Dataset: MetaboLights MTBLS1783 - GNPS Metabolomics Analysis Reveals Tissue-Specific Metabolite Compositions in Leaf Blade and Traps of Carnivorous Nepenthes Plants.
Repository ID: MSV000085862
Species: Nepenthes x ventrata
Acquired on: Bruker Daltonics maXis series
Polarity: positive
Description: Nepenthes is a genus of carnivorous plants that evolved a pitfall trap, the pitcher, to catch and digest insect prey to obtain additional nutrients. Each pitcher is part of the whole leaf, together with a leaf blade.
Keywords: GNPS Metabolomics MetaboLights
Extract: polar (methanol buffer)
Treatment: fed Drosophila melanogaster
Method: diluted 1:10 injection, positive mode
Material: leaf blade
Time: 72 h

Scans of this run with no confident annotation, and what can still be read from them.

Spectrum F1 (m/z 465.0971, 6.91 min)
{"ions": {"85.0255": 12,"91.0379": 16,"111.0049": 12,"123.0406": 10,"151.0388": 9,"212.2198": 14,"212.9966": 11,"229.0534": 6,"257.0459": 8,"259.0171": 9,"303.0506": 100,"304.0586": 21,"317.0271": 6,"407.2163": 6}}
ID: Best ion formula, uncertain: C21H21O12+. A better scan would help confirm this.
Peak assignments: 317.0271 = C15H9O8+ (C6H12O4 lost); 304.0586 = C15H12O7+•; 303.0506 = C15H11O7+ (C6H10O5 lost); 257.0459 = C14H9O5+; 229.0534 = C6H13O9+; 151.0388 = C8H7O3+; 91.0379 = C3H7O3+

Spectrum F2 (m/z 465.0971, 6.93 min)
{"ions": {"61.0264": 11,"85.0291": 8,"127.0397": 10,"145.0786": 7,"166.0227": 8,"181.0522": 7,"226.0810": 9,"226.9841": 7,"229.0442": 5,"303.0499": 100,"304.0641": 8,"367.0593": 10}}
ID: Composition C21H21O12+; not identified further. A better scan would help confirm this.
Peak assignments: 303.0499 = C15H11O7+ (C6H10O5 lost); 127.0397 = C6H7O3+; 85.0291 = C4H5O2+

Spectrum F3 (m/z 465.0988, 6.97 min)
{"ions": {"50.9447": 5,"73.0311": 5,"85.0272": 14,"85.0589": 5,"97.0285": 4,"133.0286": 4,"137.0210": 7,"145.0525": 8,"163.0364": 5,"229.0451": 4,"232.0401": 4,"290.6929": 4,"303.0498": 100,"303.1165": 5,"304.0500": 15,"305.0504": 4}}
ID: Composition C21H21O12+; not identified further. A better scan would help confirm this.
Peak assignments: 303.0498 = C15H11O7+ (C6H10O5 lost); 133.0286 = C8H5O2+; 97.0285 = C5H5O2+; 85.0272 = C4H5O2+

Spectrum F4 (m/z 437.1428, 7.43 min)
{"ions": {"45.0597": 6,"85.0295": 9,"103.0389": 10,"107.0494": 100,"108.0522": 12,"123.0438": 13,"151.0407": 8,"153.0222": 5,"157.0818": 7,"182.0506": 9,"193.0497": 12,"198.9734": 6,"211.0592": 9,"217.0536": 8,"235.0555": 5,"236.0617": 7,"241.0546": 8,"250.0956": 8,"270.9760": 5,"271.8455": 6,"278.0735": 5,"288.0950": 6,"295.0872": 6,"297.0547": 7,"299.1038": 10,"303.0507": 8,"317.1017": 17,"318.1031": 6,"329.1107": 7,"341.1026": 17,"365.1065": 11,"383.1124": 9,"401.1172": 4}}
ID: Tentatively Nothofagin, O=C(CCc1ccc(O)cc1)c1c(O)cc(O)c(C2OC(CO)C(O)C(O)C2O)c1O (C21H24O10, [M+H]+).
Peak assignments: 383.1124 = C21H19O7+ (3 H2O lost); 341.1026 = C19H17O6+ (C2H8O4 lost); 317.1017 = C17H17O6+ (C4H8O4 lost); 303.0507 = C15H11O7+ (C6H14O3 lost); 241.0546 = C7H13O9+ (C14H12O lost); 217.0536 = C5H13O9+; 211.0592 = C10H11O5+; 193.0497 = C10H9O4+; 123.0438 = C7H7O2+; 107.0494 = C7H7O+; 103.0389 = C4H7O3+; 85.0295 = C4H5O2+
Structure candidates for C21H24O10 [M+H]+, most likely first: Nothofagin, O=C(CCc1ccc(O)cc1)c1c(O)cc(O)c(C2OC(CO)C(O)C(O)C2O)c1O: 54%; other: 46%

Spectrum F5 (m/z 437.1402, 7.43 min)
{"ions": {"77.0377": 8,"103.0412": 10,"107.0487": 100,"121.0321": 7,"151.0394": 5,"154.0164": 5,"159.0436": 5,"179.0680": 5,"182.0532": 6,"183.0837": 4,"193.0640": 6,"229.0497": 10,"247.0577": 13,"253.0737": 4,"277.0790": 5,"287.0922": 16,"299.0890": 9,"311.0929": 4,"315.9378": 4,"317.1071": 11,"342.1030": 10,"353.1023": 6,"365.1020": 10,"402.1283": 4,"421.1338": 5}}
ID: Tentatively Nothofagin, O=C(CCc1ccc(O)cc1)c1c(O)cc(O)c(C2OC(CO)C(O)C(O)C2O)c1O or a related isomer (C21H24O10, [M+H]+).
Peak assignments: 365.1020 = C21H17O6+ (H8O4 lost); 353.1023 = C20H17O6+ (CH8O4 lost); 311.0929 = C18H15O5+ (C3H10O5 lost); 299.0890 = C17H15O5+ (C4H10O5 lost); 287.0922 = C16H15O5+ (C5H10O5 lost); 247.0577 = C13H11O5+ (C8H14O5 lost); 229.0497 = C13H9O4+; 193.0640 = C14H9O+; 159.0436 = C10H7O2+; 151.0394 = C8H7O3+; 107.0487 = C7H7O+; 77.0377 = C6H5+
Structure candidates for C21H24O10 [M+H]+, most likely first: Phloridzin, O=C(CCc1ccc(O)cc1)c1c(O)cc(O)cc1OC1OC(CO)C(O)C(O)C1O: 11%; Nothofagin, O=C(CCc1ccc(O)cc1)c1c(O)cc(O)c(C2OC(CO)C(O)C(O)C2O)c1O: 8%; other: 81%

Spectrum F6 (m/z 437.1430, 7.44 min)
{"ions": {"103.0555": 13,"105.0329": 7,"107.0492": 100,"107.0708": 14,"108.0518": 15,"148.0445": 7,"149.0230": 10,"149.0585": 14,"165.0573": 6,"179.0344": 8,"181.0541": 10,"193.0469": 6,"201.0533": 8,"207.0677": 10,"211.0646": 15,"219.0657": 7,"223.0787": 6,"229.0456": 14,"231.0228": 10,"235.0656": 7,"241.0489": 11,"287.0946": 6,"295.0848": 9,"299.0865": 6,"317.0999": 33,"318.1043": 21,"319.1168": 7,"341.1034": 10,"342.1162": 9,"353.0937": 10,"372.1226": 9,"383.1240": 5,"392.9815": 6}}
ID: Tentatively Nothofagin, O=C(CCc1ccc(O)cc1)c1c(O)cc(O)c(C2OC(CO)C(O)C(O)C2O)c1O or a related isomer (C21H24O10, [M+H]+).
Peak assignments: 341.1034 = C19H17O6+ (C2H8O4 lost); 319.1168 = C17H19O6+ (C4H6O4 lost); 317.0999 = C17H17O6+ (C4H8O4 lost); 287.0946 = C9H19O10+ (C12H6 lost); 241.0489 = C14H9O4+ (C7H16O6 lost); 219.0657 = C12H11O4+; 201.0533 = C12H9O3+; 179.0344 = C9H7O4+; 149.0585 = C9H9O2+; 149.0230 = C8H5O3+; 107.0708 = C4H11O3+; 107.0492 = C7H7O+; 105.0329 = C7H5O+
Structure candidates for C21H24O10 [M+H]+, most likely first: Nothofagin, O=C(CCc1ccc(O)cc1)c1c(O)cc(O)c(C2OC(CO)C(O)C(O)C2O)c1O: 10%; O=C(CCc1ccc(O)cc1)c1c(O)cc(O)cc1OOC1COC(CO)C(O)C1O: 3%; O=C(CCc1ccc(O)cc1)c1c(O)cc(O)cc1OC1OC(O)C(O)C(CO)C1O: 3%; other: 84%

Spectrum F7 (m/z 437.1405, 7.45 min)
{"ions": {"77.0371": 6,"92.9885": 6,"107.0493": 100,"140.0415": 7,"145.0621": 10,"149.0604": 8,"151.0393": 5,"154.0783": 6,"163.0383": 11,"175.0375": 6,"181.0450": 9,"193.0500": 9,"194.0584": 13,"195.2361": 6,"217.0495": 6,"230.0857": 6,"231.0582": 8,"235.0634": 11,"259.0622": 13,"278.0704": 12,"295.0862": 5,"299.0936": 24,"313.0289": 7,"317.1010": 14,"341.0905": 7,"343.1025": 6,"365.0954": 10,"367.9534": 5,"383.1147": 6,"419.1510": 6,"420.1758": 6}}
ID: Tentatively Nothofagin, O=C(CCc1ccc(O)cc1)c1c(O)cc(O)c(C2OC(CO)C(O)C(O)C2O)c1O or a related isomer (C21H24O10, [M+H]+).
Peak assignments: 383.1147 = C21H19O7+ (3 H2O lost); 343.1025 = C15H19O9+ (C6H6O lost); 317.1010 = C17H17O6+ (C4H8O4 lost); 217.0495 = C12H9O4+; 194.0584 = C10H10O4+•; 193.0500 = C10H9O4+; 175.0375 = C10H7O3+; 163.0383 = C9H7O3+; 151.0393 = C8H7O3+; 149.0604 = C9H9O2+; 107.0493 = C7H7O+
Structure candidates for C21H24O10 [M+H]+, most likely first: Nothofagin, O=C(CCc1ccc(O)cc1)c1c(O)cc(O)c(C2OC(CO)C(O)C(O)C2O)c1O: 9%; Phloridzin, O=C(CCc1ccc(O)cc1)c1c(O)cc(O)cc1OC1OC(CO)C(O)C(O)C1O: 8%; other: 83%

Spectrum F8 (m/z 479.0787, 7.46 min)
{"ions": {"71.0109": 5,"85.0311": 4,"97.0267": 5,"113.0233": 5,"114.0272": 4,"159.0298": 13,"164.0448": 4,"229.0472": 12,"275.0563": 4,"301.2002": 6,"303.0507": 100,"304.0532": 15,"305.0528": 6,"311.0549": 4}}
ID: Tentatively Quercetin-3-O-glucuronide, O=C(O)C1OC(Oc2c(-c3ccc(O)c(O)c3)oc3cc(O)cc(O)c3c2=O)C(O)C(O)C1O or a related isomer (C21H18O13, [M+H]+). A better scan would help confirm this.
Peak assignments: 311.0549 = C17H11O6+ (C4H8O7 lost); 303.0507 = C15H11O7+ (C6H8O6 lost); 275.0563 = C14H11O6+; 113.0233 = C5H5O3+
Structure candidates for C21H18O13 [M+H]+, most likely first: Quercetin-3-O-glucuronide, O=C(O)C1OC(Oc2c(-c3ccc(O)c(O)c3)oc3cc(O)cc(O)c3c2=O)C(O)C(O)C1O: 24%; O=C(O)C(O)C1OC(Oc2c(-c3ccc(O)c(O)c3)oc3cc(O)cc(O)c3c2=O)C(O)C1O (in silico): 3%; other: 73%
